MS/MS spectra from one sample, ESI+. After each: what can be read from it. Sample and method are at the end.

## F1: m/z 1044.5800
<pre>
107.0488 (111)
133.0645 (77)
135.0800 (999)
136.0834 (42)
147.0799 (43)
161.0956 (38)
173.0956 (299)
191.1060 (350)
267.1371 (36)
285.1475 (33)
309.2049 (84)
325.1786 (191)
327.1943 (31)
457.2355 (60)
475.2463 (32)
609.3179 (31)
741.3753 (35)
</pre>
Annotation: C63H82NO12+; most likely C63H78O12 as [M+NH4]+. No structure assigned. Retention 514 s.
Peak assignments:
- m/z 107.0488 C7H7O+
- m/z 133.0645 C9H9O+
- m/z 135.0800 C9H11O+
- m/z 147.0799 C10H11O+
- m/z 173.0956 C12H13O+
- m/z 191.1060 C12H15O2+
- m/z 309.2049 C18H29O4+
- m/z 325.1786 C21H25O3+
- m/z 457.2355 C30H33O4+

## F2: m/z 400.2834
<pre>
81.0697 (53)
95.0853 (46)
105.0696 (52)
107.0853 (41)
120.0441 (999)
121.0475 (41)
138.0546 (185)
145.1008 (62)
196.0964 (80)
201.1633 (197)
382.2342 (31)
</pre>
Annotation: C25H38NO3+; most likely C25H37NO3 as [M+H]+. No structure assigned. This scan alone may not settle the call. Retention 514 s.
Peak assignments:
- m/z 81.0697 C6H9+
- m/z 95.0853 C7H11+
- m/z 105.0696 C8H9+
- m/z 107.0853 C8H11+
- m/z 120.0441 C7H6NO+
- m/z 138.0546 C7H8NO2+
- m/z 145.1008 C11H13+
- m/z 196.0964 C10H14NO3+
- m/z 201.1633 C15H21+

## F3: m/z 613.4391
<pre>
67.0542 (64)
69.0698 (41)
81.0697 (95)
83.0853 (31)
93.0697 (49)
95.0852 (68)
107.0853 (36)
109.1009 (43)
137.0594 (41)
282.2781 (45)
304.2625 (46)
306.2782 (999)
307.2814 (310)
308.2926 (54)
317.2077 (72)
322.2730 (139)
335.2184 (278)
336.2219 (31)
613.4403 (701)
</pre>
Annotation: Ion formula probably C33H61N2O8+. This scan alone may not settle the call. Retention 515 s.
Peak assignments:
- m/z 67.0542 C5H7+
- m/z 69.0698 C5H9+
- m/z 81.0697 C6H9+
- m/z 93.0697 C7H9+
- m/z 95.0852 C7H11+
- m/z 109.1009 C8H13+
- m/z 137.0594 C8H9O2+
- m/z 282.2781 C18H36NO+
- m/z 304.2625 C20H34NO+
- m/z 306.2782 C20H36NO+
- m/z 322.2730 C20H36NO2+
- m/z 613.4403 precursor

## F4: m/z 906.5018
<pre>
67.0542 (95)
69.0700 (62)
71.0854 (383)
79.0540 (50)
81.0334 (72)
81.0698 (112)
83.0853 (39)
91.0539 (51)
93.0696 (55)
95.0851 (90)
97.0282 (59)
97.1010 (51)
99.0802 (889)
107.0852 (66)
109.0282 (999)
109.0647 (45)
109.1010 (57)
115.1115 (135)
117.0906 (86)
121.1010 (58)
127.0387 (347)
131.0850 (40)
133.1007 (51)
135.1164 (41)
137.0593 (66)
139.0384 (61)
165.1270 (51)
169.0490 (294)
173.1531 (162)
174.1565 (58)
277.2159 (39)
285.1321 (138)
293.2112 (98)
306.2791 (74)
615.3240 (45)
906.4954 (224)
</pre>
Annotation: Ion formula probably C44H76NO18+. Retention 517 s.
Peak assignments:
- m/z 67.0542 C5H7+
- m/z 69.0700 C5H9+
- m/z 71.0854 C5H11+
- m/z 79.0540 C6H7+
- m/z 81.0334 C5H5O+
- m/z 81.0698 C6H9+
- m/z 91.0539 C7H7+
- m/z 93.0696 C7H9+
- m/z 95.0851 C7H11+
- m/z 97.0282 C5H5O2+
- m/z 97.1010 C7H13+
- m/z 99.0802 C6H11O+
- m/z 107.0852 C8H11+
- m/z 109.0282 C6H5O2+
- m/z 109.0647 C7H9O+
- m/z 109.1010 C8H13+
- m/z 115.1115 C7H15O+
- m/z 117.0906 C6H13O2+
- m/z 127.0387 C6H7O3+
- m/z 131.0850 C10H11+
- m/z 135.1164 C10H15+
- m/z 137.0593 C8H9O2+
- m/z 139.0384 C7H7O3+
- m/z 165.1270 C11H17O+
- m/z 169.0490 C8H9O4+
- m/z 173.1531 C10H21O2+
- m/z 285.1321 C14H21O6+
- m/z 293.2112 C18H29O3+
- m/z 306.2791 C20H36NO+
- m/z 906.4954 precursor

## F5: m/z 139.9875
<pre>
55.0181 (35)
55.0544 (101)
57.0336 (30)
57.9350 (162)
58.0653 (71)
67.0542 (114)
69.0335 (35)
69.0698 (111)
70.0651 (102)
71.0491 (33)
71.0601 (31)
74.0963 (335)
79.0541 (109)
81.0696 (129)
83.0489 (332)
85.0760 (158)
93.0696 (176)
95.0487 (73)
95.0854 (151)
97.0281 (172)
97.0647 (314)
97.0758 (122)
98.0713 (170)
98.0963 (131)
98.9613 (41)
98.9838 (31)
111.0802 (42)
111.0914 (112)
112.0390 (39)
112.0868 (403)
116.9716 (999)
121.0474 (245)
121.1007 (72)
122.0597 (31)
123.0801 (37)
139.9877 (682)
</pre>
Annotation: Unknown. Retention 516 s.

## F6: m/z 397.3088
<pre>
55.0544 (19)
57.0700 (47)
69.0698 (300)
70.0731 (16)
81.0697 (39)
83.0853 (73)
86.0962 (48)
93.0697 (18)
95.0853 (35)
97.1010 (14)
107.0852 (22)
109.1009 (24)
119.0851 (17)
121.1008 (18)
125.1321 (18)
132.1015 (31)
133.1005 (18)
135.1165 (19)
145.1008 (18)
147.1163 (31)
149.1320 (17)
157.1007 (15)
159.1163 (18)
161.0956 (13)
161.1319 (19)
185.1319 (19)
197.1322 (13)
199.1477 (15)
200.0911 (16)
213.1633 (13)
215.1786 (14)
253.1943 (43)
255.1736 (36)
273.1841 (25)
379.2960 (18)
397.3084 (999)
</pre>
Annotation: Small ions: 161.1319 C12H17+, 159.1163 C12H15+, 157.1007 C12H13+, 149.1320 C11H17+, 147.1163 C11H15+, 145.1008 C11H13+, 135.1165 C10H15+, 132.1015 C6H14NO2+, 125.1321 C9H17+, 119.0851 C9H11+, 109.1009 C8H13+, 107.0852 C8H11+, 95.0853 C7H11+, 93.0697 C7H9+, 86.0962 C5H12N+, 83.0853 C6H11+, 81.0697 C6H9+, 69.0698 C5H9+, 57.0700 C4H9+, 55.0544 C4H7+. Commonly read as 86.0962 (leucine or isoleucine immonium), though other structures fit. Retention 515 s.

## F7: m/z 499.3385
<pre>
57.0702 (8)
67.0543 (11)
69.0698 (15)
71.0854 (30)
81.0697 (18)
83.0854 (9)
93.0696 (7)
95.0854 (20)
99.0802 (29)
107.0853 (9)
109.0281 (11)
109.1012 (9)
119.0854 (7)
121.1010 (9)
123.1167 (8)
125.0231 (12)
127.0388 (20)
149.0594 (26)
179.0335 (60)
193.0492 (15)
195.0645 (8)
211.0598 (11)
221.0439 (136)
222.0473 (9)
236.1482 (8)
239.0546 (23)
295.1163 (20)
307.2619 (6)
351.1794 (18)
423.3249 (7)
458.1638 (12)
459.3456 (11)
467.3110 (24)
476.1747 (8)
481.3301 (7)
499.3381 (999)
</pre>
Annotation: Ion formula probably C29H48NaO5+. This scan alone may not settle the call. Retention 515 s.
Peak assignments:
- m/z 57.0702 C4H9+
- m/z 67.0543 C5H7+
- m/z 69.0698 C5H9+
- m/z 71.0854 C5H11+
- m/z 81.0697 C6H9+
- m/z 83.0854 C6H11+
- m/z 93.0696 C7H9+
- m/z 95.0854 C7H11+
- m/z 99.0802 C6H11O+
- m/z 107.0853 C8H11+
- m/z 109.0281 C6H5O2+
- m/z 109.1012 C8H13+
- m/z 119.0854 C9H11+
- m/z 123.1167 C9H15+
- m/z 125.0231 C6H5O3+
- m/z 127.0388 C6H7O3+
- m/z 149.0594 C9H9O2+
- m/z 179.0335 C9H7O4+
- m/z 193.0492 C10H9O4+
- m/z 195.0645 C10H11O4+
- m/z 211.0598 C10H11O5+
- m/z 307.2619 C20H35O2+
- m/z 423.3249 C29H43O2+
- m/z 459.3456 C29H47O4+
- m/z 467.3110 C28H44NaO4+
- m/z 499.3381 precursor

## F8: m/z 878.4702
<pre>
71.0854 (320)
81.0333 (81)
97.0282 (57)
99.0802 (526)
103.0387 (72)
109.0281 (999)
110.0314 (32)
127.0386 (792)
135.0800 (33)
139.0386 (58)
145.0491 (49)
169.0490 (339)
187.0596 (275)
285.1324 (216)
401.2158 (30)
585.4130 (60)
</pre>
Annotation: C42H72NO18+; most likely C42H68O18 as [M+NH4]+. No structure assigned. Retention 512 s.
Peak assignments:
- m/z 71.0854 C5H11+
- m/z 81.0333 C5H5O+
- m/z 97.0282 C5H5O2+
- m/z 99.0802 C6H11O+
- m/z 103.0387 C4H7O3+
- m/z 109.0281 C6H5O2+
- m/z 127.0386 C6H7O3+
- m/z 139.0386 C7H7O3+
- m/z 145.0491 C6H9O4+
- m/z 169.0490 C8H9O4+
- m/z 187.0596 C8H11O5+
- m/z 285.1324 C14H21O6+
- m/z 585.4130 C36H57O6+

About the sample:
Source: Alternaria
Mass spectrometer: Q Exactive
Preparation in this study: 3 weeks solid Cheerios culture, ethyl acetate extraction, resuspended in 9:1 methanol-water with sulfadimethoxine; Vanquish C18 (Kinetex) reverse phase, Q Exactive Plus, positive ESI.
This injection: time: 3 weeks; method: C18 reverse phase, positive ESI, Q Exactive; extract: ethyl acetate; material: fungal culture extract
Title: Chemical and Genetic Fungal Diversity
Keywords: LCMS, ALTERNARIA
